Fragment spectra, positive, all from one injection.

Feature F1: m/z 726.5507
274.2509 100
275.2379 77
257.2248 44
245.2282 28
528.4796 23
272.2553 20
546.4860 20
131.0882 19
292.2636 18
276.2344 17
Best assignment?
C41H76NO9+; most likely C41H75NO9 as [M+H]+. No structure assigned. Likely class: Sphingolipids. Confidence 0.93. RT 8.0 min.
Peak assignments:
528.4796: C35H62NO2+
292.2636: C19H34NO+
276.2344: C18H30NO+
275.2379: C19H31O+
245.2282: C18H29+

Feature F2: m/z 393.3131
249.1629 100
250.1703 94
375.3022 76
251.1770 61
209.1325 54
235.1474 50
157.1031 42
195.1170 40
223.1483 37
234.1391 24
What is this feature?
Candidate ion formulas, none certain: C21H46O4P+ (score 0.87, explains 96%); C26H42NaO+ (score 0.10, explains 96%). Top candidate: [M+H]+ of C21H45O4P. Under C21H46O4P+: fragments: 375.3022 C21H44O3P+, 251.1770 C12H28O3P+, 249.1629 C12H26O3P+, 235.1474 C11H24O3P+, 223.1483 C10H24O3P+. RT 7.9 min.

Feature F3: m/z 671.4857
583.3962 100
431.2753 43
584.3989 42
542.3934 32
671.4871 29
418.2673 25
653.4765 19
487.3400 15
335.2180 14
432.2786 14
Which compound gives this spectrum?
Tentative composition C39H68NaO7+. RT 8.9 min.
Peak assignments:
671.4871: precursor
653.4765: C39H66NaO6+ loss of H2O
583.3962: C34H56NaO6+ loss of C5H12O
542.3934: C32H55NaO5+•
487.3400: C28H48NaO5+

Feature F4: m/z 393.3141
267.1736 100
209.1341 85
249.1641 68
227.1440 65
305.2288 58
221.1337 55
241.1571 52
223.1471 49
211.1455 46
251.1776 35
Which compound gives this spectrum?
Tentative composition C28H41O+. A better scan would help confirm this. RT 7.6 min.

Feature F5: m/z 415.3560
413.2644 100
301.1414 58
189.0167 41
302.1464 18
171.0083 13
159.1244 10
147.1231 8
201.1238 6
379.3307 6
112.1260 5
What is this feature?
Composition C28H47O2+; not identified further. A better scan would help confirm this. Some main peaks are unassigned, so the spectrum may be mixed. RT 8.4 min.

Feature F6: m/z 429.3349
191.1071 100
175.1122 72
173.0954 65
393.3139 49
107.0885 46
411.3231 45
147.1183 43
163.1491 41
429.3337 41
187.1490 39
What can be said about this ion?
C28H45O3+; most likely C28H44O3 as [M+H]+. No structure assigned. Likely class: Steroids and steroid derivatives. Confidence 0.77. RT 8.1 min.
Peak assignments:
429.3337: precursor
191.1071: C12H15O2+
187.1490: C14H19+
175.1122: C12H15O+
163.1491: C12H19+
147.1183: C11H15+
Chance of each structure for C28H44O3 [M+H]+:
Ergosterol peroxide, CC(C)C(C)C=CC(C)C1CCC2C1(C)CCC1C23C=CC2(CC(O)CCC12C)OO3 (31%)
CC(C)CC=CC(C)C1CCC2C1(C)CCC1C23C=CC2(CC(C)(O)CCC12C)OO3 (9%)
CC(C)C(C)C=CC(C)C1CCC2(C)C1CCC1C3(C)CCC(O)CC34C=CC12OO4 (4%)
not listed (56%)

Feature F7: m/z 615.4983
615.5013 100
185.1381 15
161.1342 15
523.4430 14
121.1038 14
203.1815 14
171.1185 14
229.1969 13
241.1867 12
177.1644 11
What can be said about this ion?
Tentative composition C39H67O5+. RT 9.0 min.

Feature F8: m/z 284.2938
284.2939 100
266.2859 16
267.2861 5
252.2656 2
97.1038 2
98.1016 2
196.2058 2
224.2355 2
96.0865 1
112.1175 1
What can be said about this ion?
Mass differences fit H2O to 266.2859. RT 8.4 min.

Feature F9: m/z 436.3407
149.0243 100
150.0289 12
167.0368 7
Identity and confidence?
C26H46NO4+; most likely C26H42O4 as [M+NH4]+. No structure assigned. Likely class: Benzene and substituted derivatives. Confidence 0.83. RT 8.4 min.
Peak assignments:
149.0243: C8H5O3+
Chance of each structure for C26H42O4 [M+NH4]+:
Dinonyl phthalate, CCCCCCCCCOC(=O)c1ccccc1C(=O)OCCCCCCCCC (10%)
dinonan-2-yl benzene-1,3-dicarboxylate, CCCCCCCC(C)OC(=O)c1cccc(C(=O)OC(C)CCCCCCC)c1 (3%)
Di(2,6-dimethyl-4-heptyl) phthalate, CC(C)CC(CC(C)C)OC(=O)c1ccccc1C(=O)OC(CC(C)C)CC(C)C (3%)
not listed (84%)

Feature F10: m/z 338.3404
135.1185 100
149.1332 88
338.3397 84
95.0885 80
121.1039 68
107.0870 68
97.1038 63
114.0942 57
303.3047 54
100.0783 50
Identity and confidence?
Mass differences fit H2O + NH3 to 303.3047. Fragments with one fitting formula: 135.1185 C10H15+, 107.0870 C8H11+. RT 8.4 min.

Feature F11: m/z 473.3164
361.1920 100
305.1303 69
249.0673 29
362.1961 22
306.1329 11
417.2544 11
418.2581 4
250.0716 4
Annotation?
Candidate ion formulas, none certain: C31H41N2O2+ (score 0.17, explains 66%). RT 8.4 min.

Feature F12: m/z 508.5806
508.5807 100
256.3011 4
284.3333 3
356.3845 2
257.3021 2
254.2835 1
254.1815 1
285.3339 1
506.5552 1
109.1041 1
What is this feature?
Tentative composition C35H74N+. RT 8.6 min.

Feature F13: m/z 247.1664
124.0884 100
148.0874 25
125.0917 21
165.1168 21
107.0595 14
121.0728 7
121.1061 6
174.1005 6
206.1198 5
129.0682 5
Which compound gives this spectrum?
Composition C12H19N6+; not identified further. A better scan would help confirm this. Confidence 0.97. RT 8.6 min.
Peak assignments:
148.0874: C8H10N3+ loss of C4H9N3
124.0884: C6H10N3+

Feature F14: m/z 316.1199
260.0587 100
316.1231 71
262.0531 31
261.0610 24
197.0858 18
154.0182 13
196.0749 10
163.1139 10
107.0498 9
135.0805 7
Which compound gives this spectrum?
Likely Bumetrizole, Cc1cc(-n2nc3ccc(Cl)cc3n2)c(O)c(C(C)(C)C)c1 (C17H18ClN3O, [M+H]+). Likely class: Azoles. Confidence 0.87. RT 8.2 min.
Peak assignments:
316.1231: precursor
260.0587: C13H11ClN3O+ from *c1cc(C)cc(-n2nc3ccc(Cl)cc3n2)c1O
197.0858: C10H14ClN2+
154.0182: C6H5ClN3+ from *n1nc2ccc(Cl)cc2n1
135.0805: C9H11O+
107.0498: C7H7O+
Chance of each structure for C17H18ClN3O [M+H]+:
Bumetrizole, Cc1cc(-n2nc3ccc(Cl)cc3n2)c(O)c(C(C)(C)C)c1 (87%)
not listed (13%)

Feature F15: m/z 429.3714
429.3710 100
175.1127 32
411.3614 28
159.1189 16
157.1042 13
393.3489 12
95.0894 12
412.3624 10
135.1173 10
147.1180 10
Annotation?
Fragments with one fitting formula: 147.1180 C11H15+, 135.1173 C10H15+. RT 8.6 min.

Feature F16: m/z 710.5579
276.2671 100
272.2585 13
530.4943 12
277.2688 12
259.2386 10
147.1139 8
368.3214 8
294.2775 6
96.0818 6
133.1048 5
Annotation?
Composition C41H76NO8+; not identified further. A better scan would help confirm this. RT 8.8 min.

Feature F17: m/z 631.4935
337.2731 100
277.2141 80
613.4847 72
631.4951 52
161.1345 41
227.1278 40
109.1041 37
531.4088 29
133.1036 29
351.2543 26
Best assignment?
Tentative composition C39H67O6+. RT 8.9 min.

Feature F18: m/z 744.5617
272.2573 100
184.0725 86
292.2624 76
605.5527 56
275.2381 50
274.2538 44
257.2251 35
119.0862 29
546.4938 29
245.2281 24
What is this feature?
Fragments with one fitting formula: 119.0862 C9H11+. RT 7.9 min.

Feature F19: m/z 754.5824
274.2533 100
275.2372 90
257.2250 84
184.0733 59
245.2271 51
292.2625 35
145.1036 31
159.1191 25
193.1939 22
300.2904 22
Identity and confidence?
Unassigned. RT 8.5 min.

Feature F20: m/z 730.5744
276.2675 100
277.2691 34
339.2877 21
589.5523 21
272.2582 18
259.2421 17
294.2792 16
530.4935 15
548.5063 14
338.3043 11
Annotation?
Composition C41H81NO7P+; not identified further. A better scan would help confirm this. RT 8.8 min.

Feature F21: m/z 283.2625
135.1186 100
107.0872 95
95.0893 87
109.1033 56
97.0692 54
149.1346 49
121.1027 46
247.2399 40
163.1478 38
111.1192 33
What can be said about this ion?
Tentative composition C18H35O2+. A better scan would help confirm this. Some main peaks are unassigned, so the spectrum may be mixed. RT 7.8 min.

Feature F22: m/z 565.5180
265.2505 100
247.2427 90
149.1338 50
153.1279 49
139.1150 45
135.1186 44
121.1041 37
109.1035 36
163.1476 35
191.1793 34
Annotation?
Composition C36H69O4+; not identified further. A better scan would help confirm this. RT 7.8 min.

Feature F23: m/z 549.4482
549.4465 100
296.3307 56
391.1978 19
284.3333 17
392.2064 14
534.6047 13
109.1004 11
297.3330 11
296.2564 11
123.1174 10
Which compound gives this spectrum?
Fragments with one fitting formula: 123.1174 C9H15+. RT 8.7 min.

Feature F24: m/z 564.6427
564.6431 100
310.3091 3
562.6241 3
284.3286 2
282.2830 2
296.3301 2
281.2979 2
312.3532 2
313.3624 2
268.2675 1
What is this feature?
Tentative composition C39H82N+. RT 8.3 min.

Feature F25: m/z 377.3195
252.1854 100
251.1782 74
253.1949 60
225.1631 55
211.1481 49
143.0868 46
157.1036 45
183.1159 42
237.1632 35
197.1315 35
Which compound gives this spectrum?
Fragments with one fitting formula: 143.0868 C11H11+. RT 8.9 min.

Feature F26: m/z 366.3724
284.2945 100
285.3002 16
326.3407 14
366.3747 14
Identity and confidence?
[M+H]+ of C24H47NO; probably N-cyclohexyloctadecanamide, CCCCCCCCCCCCCCCCCC(=O)NC1CCCCC1 or a near isomer. A better scan would help confirm this. Confidence 0.73. RT 8.8 min.
Peak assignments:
366.3747: precursor
284.2945: C18H38NO+ loss of C6H10
Chance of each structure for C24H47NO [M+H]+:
N-cyclohexyloctadecanamide, CCCCCCCCCCCCCCCCCC(=O)NC1CCCCC1 (73%)
not listed (27%)

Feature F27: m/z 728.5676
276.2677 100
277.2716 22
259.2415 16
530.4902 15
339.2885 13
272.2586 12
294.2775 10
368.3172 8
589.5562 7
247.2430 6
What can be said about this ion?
Composition C41H78NO9+; not identified further. A better scan would help confirm this. RT 8.8 min.

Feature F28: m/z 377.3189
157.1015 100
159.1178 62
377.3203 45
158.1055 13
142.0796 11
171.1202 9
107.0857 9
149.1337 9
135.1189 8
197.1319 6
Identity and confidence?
Composition C28H41+; not identified further. A better scan would help confirm this. Confidence 0.90. RT 8.1 min.
Peak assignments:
377.3203: precursor
159.1178: C12H15+
157.1015: C12H13+
149.1337: C11H17+
107.0857: C8H11+

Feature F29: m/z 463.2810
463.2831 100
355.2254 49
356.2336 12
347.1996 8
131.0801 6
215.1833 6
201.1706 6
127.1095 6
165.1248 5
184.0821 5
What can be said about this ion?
C28H40NaO4+; most likely C28H40O4 as [M+Na]+. No structure assigned. A better scan would help confirm this. Confidence 0.70. RT 7.7 min.
Peak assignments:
463.2831: precursor
356.2336: C21H33NaO3+•
355.2254: C21H32NaO3+
347.1996: C22H28NaO2+
165.1248: C9H18NaO+
Chance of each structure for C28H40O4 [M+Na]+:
Jiangxienone, CC(C)C(C)C=CC(C)C1CCC2C(=CC(=O)OC3(C)CCC=CC3=O)C(=O)CCC21C (27%)
Paraminabeolide D, CC1C(=O)OC(C(O)C(C)C2CCC3C4CCC5=CC(=O)C=CC5(C)C4CCC23C)C1C (4%)
not listed (69%)

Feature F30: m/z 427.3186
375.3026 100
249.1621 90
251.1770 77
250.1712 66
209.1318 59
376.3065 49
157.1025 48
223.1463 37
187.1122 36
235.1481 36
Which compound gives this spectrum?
Composition C28H43O3+; not identified further. A better scan would help confirm this. RT 7.9 min.

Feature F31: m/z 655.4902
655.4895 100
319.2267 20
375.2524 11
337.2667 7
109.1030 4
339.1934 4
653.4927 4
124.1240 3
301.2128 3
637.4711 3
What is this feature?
Tentative composition C39H68NaO6+. RT 9.0 min.

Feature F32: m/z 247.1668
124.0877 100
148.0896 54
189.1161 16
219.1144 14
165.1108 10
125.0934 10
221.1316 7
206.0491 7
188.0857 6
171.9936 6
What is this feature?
Tentative composition C12H19N6+. A better scan would help confirm this. Confidence 0.65. RT 7.9 min.
Peak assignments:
124.0877: C6H10N3+

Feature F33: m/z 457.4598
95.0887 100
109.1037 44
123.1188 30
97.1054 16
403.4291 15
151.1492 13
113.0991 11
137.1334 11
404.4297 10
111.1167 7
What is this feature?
C29H61O3+; most likely C29H60O3 as [M+H]+. No structure assigned. Some main peaks are unassigned, so the spectrum may be mixed. RT 9.0 min.

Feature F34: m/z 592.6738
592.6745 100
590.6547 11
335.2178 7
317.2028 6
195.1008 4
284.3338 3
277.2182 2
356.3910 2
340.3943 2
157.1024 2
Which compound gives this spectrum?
Composition C41H86N+; not identified further. A better scan would help confirm this. RT 8.6 min.

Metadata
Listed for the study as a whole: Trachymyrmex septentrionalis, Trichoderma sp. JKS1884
Instrument: maXis
Extract: dichloromethane:methanol 2:1
Time: day 2
Treatment: PBS control
Material: fungus garden
Dataset: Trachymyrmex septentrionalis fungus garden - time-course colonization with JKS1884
